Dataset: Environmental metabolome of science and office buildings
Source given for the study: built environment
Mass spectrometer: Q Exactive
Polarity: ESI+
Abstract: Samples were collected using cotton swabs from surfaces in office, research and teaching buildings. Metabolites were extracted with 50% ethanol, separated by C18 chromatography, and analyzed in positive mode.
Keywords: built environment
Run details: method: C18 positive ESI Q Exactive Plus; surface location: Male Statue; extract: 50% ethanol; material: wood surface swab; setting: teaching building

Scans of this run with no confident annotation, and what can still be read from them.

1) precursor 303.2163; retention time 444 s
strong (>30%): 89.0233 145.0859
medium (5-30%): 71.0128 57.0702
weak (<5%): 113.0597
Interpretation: Tentatively dibutyl 2-butoxybutanedioate, CCCCOC(=O)CC(OCCCC)C(=O)OCCCC (C16H30O5, [M+H]+). (p = 0.60).
Peak formulas, by exact mass: 145.0859 C7H13O3+ loss of C9H18O2; 113.0597 C6H9O2+ loss of C10H22O3; 89.0233 C3H5O3+; 71.0128 C3H3O2+; 57.0702 C4H9+
Structure candidates for C16H30O5 [M+H]+, most likely first: dibutyl 2-butoxybutanedioate, CCCCOC(=O)CC(OCCCC)C(=O)OCCCC 60%; bis(2-methylpropyl) 2-(2-methylpropoxy)butanedioate, CC(C)COC(=O)CC(OCC(C)C)C(=O)OCC(C)C 9%; other 31%

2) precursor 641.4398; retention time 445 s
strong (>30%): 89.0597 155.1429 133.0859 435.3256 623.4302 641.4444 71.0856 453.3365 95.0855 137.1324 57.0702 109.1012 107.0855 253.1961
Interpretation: Ion formula probably C39H61O7+. A better scan would help confirm this. (p = 0.85).
Peak formulas, by exact mass: 641.4444 C39H61O7+ precursor; 623.4302 C39H59O6+ loss of H2O; 453.3365 C30H45O3+ loss of C9H16O4; 435.3256 C30H43O2+; 155.1429 C10H19O+; 137.1324 C10H17+; 109.1012 C8H13+; 107.0855 C8H11+; 95.0855 C7H11+; 71.0856 C5H11+; 57.0702 C4H9+

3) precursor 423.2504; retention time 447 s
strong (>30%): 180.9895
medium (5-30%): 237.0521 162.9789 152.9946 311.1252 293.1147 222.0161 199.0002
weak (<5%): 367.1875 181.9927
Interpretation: [M+H]+ of C20H39O7P, probably dibutyl 2-dibutoxyphosphorylbutanedioate, CCCCOC(=O)CC(C(=O)OCCCC)P(=O)(OCCCC)OCCCC. (p = 0.75).
Peak formulas, by exact mass: 311.1252 C12H24O7P+ loss of C8H16; 293.1147 C12H22O6P+ loss of C8H18O; 237.0521 C8H14O6P+ loss of C12H26O; 199.0002 C4H8O7P+; 180.9895 C4H6O6P+; 162.9789 C4H4O5P+; 152.9946 C3H6O5P+
Structure candidates for C20H39O7P [M+H]+, most likely first: dibutyl 2-dibutoxyphosphorylbutanedioate, CCCCOC(=O)CC(C(=O)OCCCC)P(=O)(OCCCC)OCCCC 75%; other 25%

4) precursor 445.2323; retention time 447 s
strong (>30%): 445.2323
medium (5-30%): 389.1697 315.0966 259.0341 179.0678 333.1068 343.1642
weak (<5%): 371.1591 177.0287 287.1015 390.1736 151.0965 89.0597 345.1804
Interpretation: Tentatively dibutyl 2-dibutoxyphosphorylbutanedioate, CCCCOC(=O)CC(C(=O)OCCCC)P(=O)(OCCCC)OCCCC (C20H39O7P, [M+Na]+). Likely class: Organic phosphonic acids and derivatives. (p = 0.54).
Peak formulas, by exact mass: 445.2323 C20H39NaO7P+ precursor; 389.1697 C16H31NaO7P+ loss of C4H8; 371.1591 C16H29NaO6P+ loss of C4H10O; 345.1804 C15H31NaO5P+ loss of C5H8O2; 343.1642 C15H29NaO5P+ loss of C5H10O2; 333.1068 C12H23NaO7P+ loss of C8H16; 315.0966 C12H21NaO6P+ loss of C8H18O; 287.1015 C11H21NaO5P+ loss of C9H18O2; 259.0341 C8H13NaO6P+ loss of C12H26O; 179.0678 C8H12NaO3+; 177.0287 C4H11NaO4P+; 151.0965 C6H15O4+; 89.0597 C4H9O2+
Structure candidates for C20H39O7P [M+Na]+, most likely first: dibutyl 2-dibutoxyphosphorylbutanedioate, CCCCOC(=O)CC(C(=O)OCCCC)P(=O)(OCCCC)OCCCC 54%; CC(C)COC(=O)CC(C(=O)OCC(C)C)P(=O)(OCC(C)C)OCC(C)C (in silico) 6%; other 40%

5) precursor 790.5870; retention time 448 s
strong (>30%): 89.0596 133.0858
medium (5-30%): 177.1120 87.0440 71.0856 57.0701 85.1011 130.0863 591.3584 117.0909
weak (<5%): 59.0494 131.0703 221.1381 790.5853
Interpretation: Ion formula probably C39H84NO14+. A better scan would help confirm this. (p = 0.73).
Peak formulas, by exact mass: 790.5853 C39H84NO14+ precursor; 591.3584 C26H55O14+ loss of C13H29N; 221.1381 C10H21O5+; 177.1120 C8H17O4+; 133.0858 C6H13O3+; 131.0703 C6H11O3+; 117.0909 C6H13O2+; 89.0596 C4H9O2+; 87.0440 C4H7O2+; 85.1011 C6H13+; 71.0856 C5H11+; 59.0494 C3H7O+; 57.0701 C4H9+
Structure candidates for C39H80O14 [M+NH4]+, most likely first: CCCCCCCCCCCCCOCCOCCOCCOCCOCCOCCOCCOCCOCCOCCOCCOCCOCCO 17%; CC(C)CCCCCCCCCCOCCOCCOCCOCCOCCOCCOCCOCCOCCOCCOCCOCCOCCO 3%; other 80%

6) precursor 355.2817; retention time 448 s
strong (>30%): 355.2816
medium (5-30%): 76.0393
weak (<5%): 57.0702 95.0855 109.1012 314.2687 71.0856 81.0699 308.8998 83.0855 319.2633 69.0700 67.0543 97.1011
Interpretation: Ion formula probably C19H40NaO4+. A better scan would help confirm this.

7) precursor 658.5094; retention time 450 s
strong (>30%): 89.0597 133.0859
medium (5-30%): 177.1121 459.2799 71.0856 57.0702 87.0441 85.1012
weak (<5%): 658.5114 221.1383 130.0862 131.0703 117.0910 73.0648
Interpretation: Ion C33H72NO11+, likely [M+NH4]+ of C33H68O11; structure open. Likely class: Organooxygen compounds. (p = 0.76).
Peak formulas, by exact mass: 658.5114 C33H72NO11+ precursor; 459.2799 C20H43O11+ loss of C13H29N; 221.1383 C10H21O5+; 177.1121 C8H17O4+; 133.0859 C6H13O3+; 89.0597 C4H9O2+; 87.0441 C4H7O2+; 85.1012 C6H13+; 71.0856 C5H11+; 57.0702 C4H9+
Structure candidates for C33H68O11 [M+NH4]+, most likely first: C13-Alcohol-10-ethoxylate, CCCCCCCCCCCCCOCCOCCOCCOCCOCCOCCOCCOCCOCCOCCO 23%; CCCCCCCCCCCC(C)OCCOCCOCCOCCOCCOCCOCCOCCOCCOCCO 20%; CC(C)CCCCCCCCCCOCCOCCOCCOCCOCCOCCOCCOCCOCCOCCO 5%; other 52%

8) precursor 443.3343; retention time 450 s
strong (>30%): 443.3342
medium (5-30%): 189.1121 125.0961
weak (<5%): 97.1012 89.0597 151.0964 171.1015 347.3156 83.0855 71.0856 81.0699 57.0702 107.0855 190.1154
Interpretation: Ion C23H48NaO6+, likely [M+Na]+ of C23H48O6; structure open. This ion alone may not settle the call. (p = 0.79).
Peak formulas, by exact mass: 443.3342 C23H48NaO6+ precursor; 347.3156 C20H43O4+ loss of C3H5NaO2; 189.1121 C9H17O4+; 171.1015 C9H15O3+; 151.0964 C6H15O4+; 125.0961 C8H13O+; 107.0855 C8H11+; 97.1012 C7H13+; 83.0855 C6H11+; 81.0699 C6H9+; 71.0856 C5H11+; 57.0702 C4H9+

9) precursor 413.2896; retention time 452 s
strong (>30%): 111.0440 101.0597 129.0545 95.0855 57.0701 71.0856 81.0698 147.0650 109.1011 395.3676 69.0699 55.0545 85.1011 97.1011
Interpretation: Ion formula probably C23H41O6+.
Peak formulas, by exact mass: 147.0650 C6H11O4+; 129.0545 C6H9O3+; 111.0440 C6H7O2+; 109.1011 C8H13+; 101.0597 C5H9O2+; 97.1011 C7H13+; 95.0855 C7H11+; 85.1011 C6H13+; 81.0698 C6H9+; 71.0856 C5H11+; 69.0699 C5H9+; 57.0701 C4H9+; 55.0545 C4H7+

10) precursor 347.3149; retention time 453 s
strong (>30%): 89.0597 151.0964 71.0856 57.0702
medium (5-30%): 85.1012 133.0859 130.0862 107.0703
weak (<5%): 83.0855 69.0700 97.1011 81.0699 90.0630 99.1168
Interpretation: [M+H]+ of C20H42O4; probably 2-[2-(2-tetradecoxyethoxy)ethoxy]ethanol, CCCCCCCCCCCCCCOCCOCCOCCO or a near isomer. Likely class: Organooxygen compounds. (p = 0.71).
Peak formulas, by exact mass: 151.0964 C6H15O4+ loss of C14H28; 107.0703 C4H11O3+; 85.1012 C6H13+; 71.0856 C5H11+; 57.0702 C4H9+
Structure candidates for C20H42O4 [M+H]+, most likely first: 2-[2-(2-tetradecoxyethoxy)ethoxy]ethanol, CCCCCCCCCCCCCCOCCOCCOCCO 71%; other 29%

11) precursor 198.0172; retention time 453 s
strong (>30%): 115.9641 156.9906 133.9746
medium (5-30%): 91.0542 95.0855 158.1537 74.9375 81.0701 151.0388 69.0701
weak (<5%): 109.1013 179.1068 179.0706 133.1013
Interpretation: No formula scored well. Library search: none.

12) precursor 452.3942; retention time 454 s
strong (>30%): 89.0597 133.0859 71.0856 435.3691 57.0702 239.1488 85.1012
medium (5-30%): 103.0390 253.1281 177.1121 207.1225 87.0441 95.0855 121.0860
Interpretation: [M+NH4]+ of C24H50O6; a weak lead is CCCCCCCCCCCCCCOCCOCCOCCOCCOCCO or something close to it. Likely class: Organooxygen compounds. (p = 0.52).
Peak formulas, by exact mass: 435.3691 C24H51O6+ loss of NH3; 239.1488 C10H23O6+; 207.1225 C9H19O5+; 121.0860 C5H13O3+; 103.0390 C4H7O3+; 95.0855 C7H11+; 87.0441 C4H7O2+; 85.1012 C6H13+; 71.0856 C5H11+; 57.0702 C4H9+
Structure candidates for C24H50O6 [M+NH4]+, most likely first: CCCCCCCCCCCCCCOCCOCCOCCOCCOCCO 52%; other 48%

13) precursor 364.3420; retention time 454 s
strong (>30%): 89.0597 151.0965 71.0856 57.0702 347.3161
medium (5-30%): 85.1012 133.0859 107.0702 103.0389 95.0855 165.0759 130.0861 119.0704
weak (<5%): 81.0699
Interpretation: [M+NH4]+ of C20H42O4; a weak lead is 2-[2-(2-tetradecoxyethoxy)ethoxy]ethanol, CCCCCCCCCCCCCCOCCOCCOCCO or something close to it. Likely class: Organooxygen compounds. (p = 0.68).
Peak formulas, by exact mass: 347.3161 C20H43O4+ loss of NH3; 151.0965 C6H15O4+; 119.0704 C5H11O3+; 107.0702 C4H11O3+; 103.0389 C4H7O3+; 95.0855 C7H11+; 85.1012 C6H13+; 81.0699 C6H9+; 71.0856 C5H11+; 57.0702 C4H9+
Structure candidates for C20H42O4 [M+NH4]+, most likely first: 2-[2-(2-tetradecoxyethoxy)ethoxy]ethanol, CCCCCCCCCCCCCCOCCOCCOCCO 68%; other 32%

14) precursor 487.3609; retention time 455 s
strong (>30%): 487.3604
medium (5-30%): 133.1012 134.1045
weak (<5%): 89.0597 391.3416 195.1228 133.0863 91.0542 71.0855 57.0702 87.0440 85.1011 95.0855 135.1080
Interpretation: Ion C25H52NaO7+, likely [M+Na]+ of C25H52O7; structure open. This ion alone may not settle the call. (p = 0.78).
Peak formulas, by exact mass: 487.3604 C25H52NaO7+ precursor; 391.3416 C22H47O5+ loss of C3H5NaO2; 195.1228 C8H19O5+; 133.1012 C10H13+; 95.0855 C7H11+; 91.0542 C7H7+; 87.0440 C4H7O2+; 85.1011 C6H13+; 71.0855 C5H11+; 57.0702 C4H9+

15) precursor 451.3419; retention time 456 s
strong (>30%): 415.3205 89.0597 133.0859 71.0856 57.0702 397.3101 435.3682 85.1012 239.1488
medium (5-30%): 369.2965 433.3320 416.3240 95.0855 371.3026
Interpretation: Ion C27H47O5+, likely [M+H]+ of C27H46O5; structure open. (p = 0.80).
Peak formulas, by exact mass: 433.3320 C27H45O4+ loss of H2O; 415.3205 C27H43O3+ loss of 2 H2O; 397.3101 C27H41O2+ loss of 3 H2O; 95.0855 C7H11+; 85.1012 C6H13+; 71.0856 C5H11+; 57.0702 C4H9+
